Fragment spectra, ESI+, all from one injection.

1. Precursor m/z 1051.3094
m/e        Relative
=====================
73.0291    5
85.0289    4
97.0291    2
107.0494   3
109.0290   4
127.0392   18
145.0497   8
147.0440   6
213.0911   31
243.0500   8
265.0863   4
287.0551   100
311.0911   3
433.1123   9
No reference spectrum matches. Formula: undetermined. Fragments with one fitting formula: 127.0392 C6H7O3+, 73.0291 C3H5O2+. It comes off at 286 s.

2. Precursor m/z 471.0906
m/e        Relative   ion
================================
185.0422   13         C6H10NaO5+
205.1225   1
291.2315   1
308.0291   6          C15H9NaO6+•
309.0371   22         C15H10NaO6+
427.1923   1
435.3239   1
453.3358   1
471.0902   100        C21H20NaO11+ (precursor)
Likely Kaempferol-3-O-glucoside, O=c1c(OC2OC(CO)C(O)C(O)C2O)c(-c2ccc(O)cc2)oc2cc(O)cc(O)c12 or a close isomer (C21H20O11, [M+Na]+). Class: Flavonoids. It comes off at 288 s.
Ranked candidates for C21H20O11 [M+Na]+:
- Kaempferol-3-O-glucoside, O=c1c(OC2OC(CO)C(O)C(O)C2O)c(-c2ccc(O)cc2)oc2cc(O)cc(O)c12 0.81
- kaempferol 3-O-glucofuranoside, O=c1c(OC2OC(C(O)CO)C(O)C2O)c(-c2ccc(O)cc2)oc2cc(O)cc(O)c12 0.04
- other 0.15

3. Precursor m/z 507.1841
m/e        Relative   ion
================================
86.0968    1
95.0861    2          C7H11+
123.1166   1
149.1327   2
165.0912   3          C10H13O2+
201.0373   2          C6H10NaO6+
243.0475   15         C8H12NaO7+
243.1356   32         C14H20NaO2+
259.1303   16         C14H20NaO3+
269.0346   1
287.0374   39         C9H12NaO9+
421.1818   4
463.1937   32         C22H32NaO9+ loss of CO2
507.1838   100        C23H32NaO11+ (precursor)
Ion C23H32NaO11+, likely [M+Na]+ of C23H32O11; structure open. It comes off at 291 s.

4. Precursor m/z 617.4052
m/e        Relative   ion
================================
95.0860    38         C7H11+
109.1015   40         C8H13+
135.1170   33         C10H15+
187.1483   39         C14H19+
189.1640   55         C14H21+
191.1795   100        C14H23+
201.1637   51         C15H21+
203.1434   28         C14H19O+
217.1951   33         C16H25+
353.2478   94         C24H33O2+
371.2583   30         C24H35O3+
437.3416   98         C30H45O2+
455.3517   39         C30H47O3+
617.4080   31         C36H57O8+ (precursor)
Ion C36H57O8+, likely [M+H]+ of C36H56O8; structure open. It comes off at 293 s.

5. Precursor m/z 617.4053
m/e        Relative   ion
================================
95.0861    34         C7H11+
109.1017   33         C8H13+
135.1171   28         C10H15+
187.1483   43         C14H19+
189.1638   48         C14H21+
191.1796   100        C14H23+
201.1638   52         C15H21+
217.1951   28         C16H25+
353.2477   95         C24H33O2+
371.2586   33         C24H35O3+
391.3351   24
437.3419   95         C30H45O2+
455.3522   39         C30H47O3+
617.4056   28         C36H57O8+ (precursor)
Ion C36H57O8+, likely [M+H]+ of C36H56O8; structure open. It comes off at 294 s.

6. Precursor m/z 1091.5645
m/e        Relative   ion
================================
85.0291    22         C4H5O2+
97.0288    11         C5H5O2+
115.0392   11         C5H7O3+
127.0390   17         C6H7O3+
145.0498   50         C6H9O4+
163.0602   24         C6H11O5+
191.1797   13         C14H23+
295.1032   14         C11H19O9+
325.1138   20         C12H21O10+
353.2475   18         C24H33O2+
391.3354   9
437.3420   52         C30H45O2+
455.3523   100        C30H47O3+
473.3637   20         C30H49O4+
Tentatively CC1(C)CCC2(C(=O)OC3OC(COC4OC(CO)C(O)C(O)C4O)C(O)C(O)C3O)CCC3(C)C(=CCC4C5(C)CCC(OC6OC(CO)C(O)C(OC7OCC(O)C(O)C7O)C6O)C(C)(CO)C5CCC43C)C2C1 or a related isomer (C53H86O23, [M+H]+). Class: Prenol lipids. It comes off at 295 s.

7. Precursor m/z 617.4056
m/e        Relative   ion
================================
95.0860    36         C7H11+
109.1017   30         C8H13+
121.1014   32         C9H13+
135.1170   31         C10H15+
187.1481   39         C14H19+
189.1639   49         C14H21+
191.1797   96         C14H23+
201.1637   47         C15H21+
217.1954   28         C16H25+
353.2478   72         C24H33O2+
419.3303   26
437.3418   100        C30H45O2+
455.3531   40         C30H47O3+
617.4058   27         C36H57O8+ (precursor)
Ion C36H57O8+, likely [M+H]+ of C36H56O8; structure open. It comes off at 298 s.

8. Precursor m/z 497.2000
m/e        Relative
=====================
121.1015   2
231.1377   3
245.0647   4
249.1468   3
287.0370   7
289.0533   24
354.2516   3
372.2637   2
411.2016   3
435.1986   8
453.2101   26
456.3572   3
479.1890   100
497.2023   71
Tentative composition C24H33O11+. Possibly formed in the source. It comes off at 299 s.

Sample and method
Source: Eryngium yuccifolium
Acquired on: Orbitrap Fusion
Material: leaf
Setting: botanical garden, adult live plants
Title: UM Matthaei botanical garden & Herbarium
Tags: Plant peptides
Repository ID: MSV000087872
